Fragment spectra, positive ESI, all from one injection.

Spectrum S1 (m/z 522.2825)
120.9662 <4>
164.0086 <4>
184.0726 <100>
185.0755 <4>
337.2718 <24> "C21H37O3+ loss of C3H8NO6P"
338.2766 <6>
361.2741 <5> "C23H37O3+ loss of CH8NO6P"
383.2544 <3>
385.2724 <11> "C18H42O6P+ loss of C6H3NO3"
481.2320 <6>
A weak lead: LPS 18:2, C24H44NO9P, [M+H]+. This scan alone may not settle the call. (p = 0.53). Eluted at 6.1 min.

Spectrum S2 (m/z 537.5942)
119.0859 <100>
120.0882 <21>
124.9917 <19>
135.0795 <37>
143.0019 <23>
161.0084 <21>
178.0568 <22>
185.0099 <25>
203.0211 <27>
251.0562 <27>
By mass alone: 119.0859 C9H11+. Candidate ion formulas, none certain: C37H77O+ 0.08. Eluted at 5.9 min.

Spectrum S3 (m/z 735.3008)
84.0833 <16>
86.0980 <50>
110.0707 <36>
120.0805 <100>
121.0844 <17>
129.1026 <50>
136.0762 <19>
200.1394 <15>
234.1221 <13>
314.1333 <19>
By mass alone: 136.0762 C8H10NO+, 129.1026 C6H13N2O+, 120.0805 C8H10N+, 110.0707 C5H8N3+. Often a marker: 136.0762 (tyrosine immonium), 120.0805 (phenylalanine immonium), 110.0707 (histidine immonium); isomers are possible. Eluted at 4.8 min.

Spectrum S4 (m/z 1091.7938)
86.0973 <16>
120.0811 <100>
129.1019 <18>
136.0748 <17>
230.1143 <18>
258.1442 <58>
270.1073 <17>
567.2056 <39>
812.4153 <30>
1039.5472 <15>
By mass alone: 120.0811 C8H10N+, 86.0973 C5H12N+. Often a marker: 120.0811 (phenylalanine immonium), 86.0973 (leucine or isoleucine immonium); isomers are possible. Eluted at 5.0 min.

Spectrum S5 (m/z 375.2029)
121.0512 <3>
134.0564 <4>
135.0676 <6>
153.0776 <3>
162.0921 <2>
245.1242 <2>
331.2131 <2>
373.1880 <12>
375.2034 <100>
Best ion formula, uncertain: C22H28N2NaO2+. Another ion of the same compound would help confirm this. Eluted at 4.7 min.

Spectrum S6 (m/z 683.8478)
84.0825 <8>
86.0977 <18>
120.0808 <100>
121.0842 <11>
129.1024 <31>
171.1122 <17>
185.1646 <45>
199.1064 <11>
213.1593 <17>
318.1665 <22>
By mass alone: 129.1024 C6H13N2O+, 120.0808 C8H10N+. Often a marker: 120.0808 (phenylalanine immonium); isomers are possible. Eluted at 4.1 min.

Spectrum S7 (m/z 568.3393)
104.1070 <38> "C5H14NO+"
124.9993 <6> "C2H6O4P+"
146.9809 <7>
184.0732 <100>
185.0743 <5>
385.2742 <11> "C25H37O3+ loss of C5H14NO4P"
507.2489 <36>
508.2566 <5>
566.3229 <8>
568.3400 <17> "precursor"
Likely the lipid LPC 22:6 (C30H50NO7P, [M+H]+). (p = 0.83). Eluted at 6.2 min.

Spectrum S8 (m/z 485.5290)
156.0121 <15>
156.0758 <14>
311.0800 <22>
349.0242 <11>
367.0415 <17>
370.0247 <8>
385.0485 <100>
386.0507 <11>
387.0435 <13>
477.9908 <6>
Reads as inorganic or metal-containing ion. This scan alone may not settle the call. (p = 0.66). Eluted at 3.8 min.

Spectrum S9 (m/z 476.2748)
120.9656 <10>
195.0032 <13> "C3H9NaO6P+"
313.2736 <32> "C19H37O3+ loss of C2H7NNaO4P"
314.2792 <10>
337.2770 <3>
415.2190 <8>
433.2327 <100> "C19H39NaO7P+ loss of C2H5N"
434.2356 <24>
435.2399 <4>
476.2719 <10> "precursor"
A weak lead: LPE 16:0, C21H44NO7P, [M+Na]+. (p = 0.60). Eluted at 6.4 min.

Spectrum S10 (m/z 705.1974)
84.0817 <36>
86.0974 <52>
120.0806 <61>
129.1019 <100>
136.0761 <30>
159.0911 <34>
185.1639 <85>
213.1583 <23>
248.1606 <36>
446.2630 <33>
By mass alone: 159.0911 C10H11N2+, 136.0761 C8H10NO+, 120.0806 C8H10N+. Often a marker: 159.0911 (tryptophan immonium), 136.0761 (tyrosine immonium), 120.0806 (phenylalanine immonium); isomers are possible. Eluted at 4.0 min.

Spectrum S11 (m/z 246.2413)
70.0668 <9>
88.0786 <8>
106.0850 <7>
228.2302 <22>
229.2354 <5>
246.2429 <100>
Composition C14H32NO2+; not identified further. This scan alone may not settle the call. Eluted at 4.5 min.

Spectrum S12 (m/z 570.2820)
88.0409 <13>
98.9842 <15> "H4O4P+"
106.0505 <9> "C3H8NO3+"
131.0853 <9> "C10H11+"
145.1017 <11> "C11H13+"
173.0201 <21> "C3H10O6P+"
184.0723 <100>
385.2738 <59> "C25H37O3+ loss of C3H8NO6P"
386.2791 <17>
481.2301 <16>
Likely the lipid LPS 22:6 (C28H44NO9P, [M+H]+). (p = 0.82). Eluted at 6.1 min.

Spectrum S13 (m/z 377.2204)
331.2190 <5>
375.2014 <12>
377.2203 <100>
Best ion formula, uncertain: C24H29N2O2+. This scan alone may not settle the call. Eluted at 5.1 min.

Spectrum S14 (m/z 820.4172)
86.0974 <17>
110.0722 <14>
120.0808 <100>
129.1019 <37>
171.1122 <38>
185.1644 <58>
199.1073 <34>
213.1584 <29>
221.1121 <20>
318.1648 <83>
By mass alone: 120.0808 C8H10N+. Often a marker: 120.0808 (phenylalanine immonium); isomers are possible. Eluted at 4.1 min.

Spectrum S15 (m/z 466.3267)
98.9839 <6> "H4O4P+"
155.0097 <9> "C3H8O5P+"
292.2993 <100> "C20H38N+ loss of C3H11O6P"
293.3017 <16>
310.3094 <27> "C20H40NO+ loss of C3H9O5P"
311.3129 <4>
327.2863 <9>
390.2751 <10> "C20H41NO4P+ loss of C3H8O2"
446.3021 <5>
464.3125 <9>
Likely the lipid LPE O-18:1 (C23H48NO6P, [M+H]+). (p = 0.89). Eluted at 6.7 min.

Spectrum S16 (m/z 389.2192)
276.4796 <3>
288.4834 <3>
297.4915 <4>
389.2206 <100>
Best ion formula, uncertain: C23H30N2NaO2+. This scan alone may not settle the call. Eluted at 5.4 min.

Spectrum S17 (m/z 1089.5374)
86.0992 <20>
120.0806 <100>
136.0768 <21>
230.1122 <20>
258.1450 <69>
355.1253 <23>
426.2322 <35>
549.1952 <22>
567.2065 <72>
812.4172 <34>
By mass alone: 120.0806 C8H10N+. Often a marker: 120.0806 (phenylalanine immonium); isomers are possible. Eluted at 5.0 min.

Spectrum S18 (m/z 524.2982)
88.0404 <6>
98.9853 <6>
125.0004 <5> "C2H6O4P+"
155.0097 <13> "C3H8O5P+"
173.0205 <9> "C3H10O6P+"
184.0727 <100>
265.2529 <7> "C18H33O+"
339.2890 <82> "C21H39O3+ loss of C3H8NO6P"
340.2931 <22>
352.2840 <8> "C21H38NO3+ loss of C3H9O6P"
A weak lead: LPS 18:1, C24H46NO9P, [M+H]+. (p = 0.64). Eluted at 6.5 min.

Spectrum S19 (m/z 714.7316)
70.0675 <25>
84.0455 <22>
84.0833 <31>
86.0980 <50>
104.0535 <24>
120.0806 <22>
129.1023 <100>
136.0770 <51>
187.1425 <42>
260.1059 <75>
By mass alone: 129.1023 C6H13N2O+, 120.0806 C8H10N+. Often a marker: 120.0806 (phenylalanine immonium); isomers are possible. Eluted at 3.9 min.

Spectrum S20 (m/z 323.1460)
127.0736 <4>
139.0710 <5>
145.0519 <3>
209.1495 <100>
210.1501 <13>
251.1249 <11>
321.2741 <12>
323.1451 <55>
Best ion formula, uncertain: C15H24NaO6+. This scan alone may not settle the call. Eluted at 5.4 min.

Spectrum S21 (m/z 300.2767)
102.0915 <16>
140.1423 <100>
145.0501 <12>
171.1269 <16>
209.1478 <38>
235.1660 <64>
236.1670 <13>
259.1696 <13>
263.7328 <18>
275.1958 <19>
Not annotated. Eluted at 4.0 min.

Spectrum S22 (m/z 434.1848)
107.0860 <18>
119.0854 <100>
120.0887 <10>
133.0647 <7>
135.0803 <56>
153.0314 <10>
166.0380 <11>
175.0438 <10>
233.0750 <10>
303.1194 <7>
By mass alone: 119.0854 C9H11+, 107.0860 C8H11+. Eluted at 5.7 min.

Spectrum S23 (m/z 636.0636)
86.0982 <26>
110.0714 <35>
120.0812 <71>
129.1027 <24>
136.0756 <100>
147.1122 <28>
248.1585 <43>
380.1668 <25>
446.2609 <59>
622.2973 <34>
By mass alone: 147.1122 C6H15N2O2+, 129.1027 C6H13N2O+, 120.0812 C8H10N+. Often a marker: 120.0812 (phenylalanine immonium); isomers are possible. Eluted at 4.0 min.

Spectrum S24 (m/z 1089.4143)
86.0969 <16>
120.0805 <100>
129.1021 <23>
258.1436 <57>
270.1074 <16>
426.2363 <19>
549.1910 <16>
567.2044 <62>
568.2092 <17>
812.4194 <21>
By mass alone: 120.0805 C8H10N+, 86.0969 C5H12N+. Often a marker: 120.0805 (phenylalanine immonium), 86.0969 (leucine or isoleucine immonium); isomers are possible. Eluted at 5.0 min.

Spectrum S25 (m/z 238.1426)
107.0715 <4>
109.0651 <11> "C7H9O+ loss of C6H11NO2"
119.0844 <4>
136.1117 <20> "C9H14N+ loss of C4H6O3"
137.0954 <4>
148.0771 <13>
150.1257 <7>
178.1223 <100> "C11H16NO+ loss of C2H4O2"
179.1310 <5>
238.1429 <14> "precursor"
C13H20NO3+; most likely C13H19NO3 as [M+H]+. No structure assigned. (p = 0.86). Eluted at 4.9 min.

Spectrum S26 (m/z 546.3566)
104.1073 <18> "C5H14NO+"
146.9813 <57>
184.0720 <100>
207.9975 <18>
339.2892 <71> "C21H39O3+"
441.2403 <18>
459.2487 <77> "C23H40O7P+ loss of C5H13N"
460.2489 <14>
485.2657 <29>
546.3530 <20> "precursor"
C28H53NO7P+; most likely C28H52NO7P as [M+H]+. No structure assigned. Likely class: Glycerophospholipids. (p = 0.93). Eluted at 6.5 min.

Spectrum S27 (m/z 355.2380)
98.0598 <27> "C5H8NO+"
124.0753 <78> "C7H10NO+"
129.0690 <23> "C10H9+"
143.0847 <14> "C11H11+"
145.1021 <14>
157.1016 <25> "C12H13+ loss of C10H18N2O2"
159.1167 <60> "C12H15+ loss of C10H16N2O2"
185.1319 <100> "C14H17+ loss of C8H14N2O2"
186.1366 <15>
270.1843 <16> "C18H24NO+ loss of C4H7NO"
Best ion formula, uncertain: C22H31N2O2+. (p = 0.77). Eluted at 5.1 min.

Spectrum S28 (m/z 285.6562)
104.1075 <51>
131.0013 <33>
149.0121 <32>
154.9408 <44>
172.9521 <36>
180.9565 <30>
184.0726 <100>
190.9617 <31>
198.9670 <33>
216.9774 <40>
Reads as inorganic or metal-containing ion. This scan alone may not settle the call. (p = 0.53). Eluted at 6.4 min.

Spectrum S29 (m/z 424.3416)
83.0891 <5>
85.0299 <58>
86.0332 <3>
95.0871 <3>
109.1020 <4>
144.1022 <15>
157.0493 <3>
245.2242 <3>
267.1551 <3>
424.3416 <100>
Composition C25H46NO4+; not identified further. This scan alone may not settle the call. Eluted at 6.6 min.

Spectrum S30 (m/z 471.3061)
81.0707 <8> "C6H9+"
84.0823 <8>
102.0919 <100> "C5H12NO+"
103.0933 <9>
123.1167 <28> "C9H15+"
124.1202 <5>
128.1087 <11>
184.1684 <10> "C11H22NO+"
424.3067 <7>
471.3076 <47> "precursor"
C24H43N2O7+; most likely C24H42N2O7 as [M+H]+. No structure assigned. (p = 0.80). Eluted at 4.7 min.

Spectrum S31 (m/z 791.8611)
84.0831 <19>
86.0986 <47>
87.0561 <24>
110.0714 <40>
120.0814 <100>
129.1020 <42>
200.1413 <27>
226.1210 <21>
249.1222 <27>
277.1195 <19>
By mass alone: 120.0814 C8H10N+, 87.0561 C3H7N2O+. Often a marker: 120.0814 (phenylalanine immonium); isomers are possible. Eluted at 4.8 min.

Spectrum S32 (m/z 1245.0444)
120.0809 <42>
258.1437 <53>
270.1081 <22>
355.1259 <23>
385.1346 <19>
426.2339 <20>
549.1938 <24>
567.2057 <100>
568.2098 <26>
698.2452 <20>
By mass alone: 120.0809 C8H10N+. Often a marker: 120.0809 (phenylalanine immonium); isomers are possible. Eluted at 5.0 min.

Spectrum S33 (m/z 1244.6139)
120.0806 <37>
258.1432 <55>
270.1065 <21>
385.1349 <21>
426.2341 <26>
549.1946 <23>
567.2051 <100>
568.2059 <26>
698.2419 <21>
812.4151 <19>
By mass alone: 120.0806 C8H10N+. Often a marker: 120.0806 (phenylalanine immonium); isomers are possible. Eluted at 5.0 min.

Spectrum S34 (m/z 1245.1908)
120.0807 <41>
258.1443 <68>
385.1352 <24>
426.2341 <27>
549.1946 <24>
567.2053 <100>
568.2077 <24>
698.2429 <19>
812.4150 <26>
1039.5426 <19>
By mass alone: 120.0807 C8H10N+. Often a marker: 120.0807 (phenylalanine immonium); isomers are possible. Eluted at 5.0 min.

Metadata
Source: Mus musculus
Mass spectrometer: impact
Preparation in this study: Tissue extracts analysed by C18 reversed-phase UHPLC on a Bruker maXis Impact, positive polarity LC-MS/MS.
Method: C18 RP-UHPLC positive maXis Impact
Material: cervix
Treatment: Candida colonization
Accession: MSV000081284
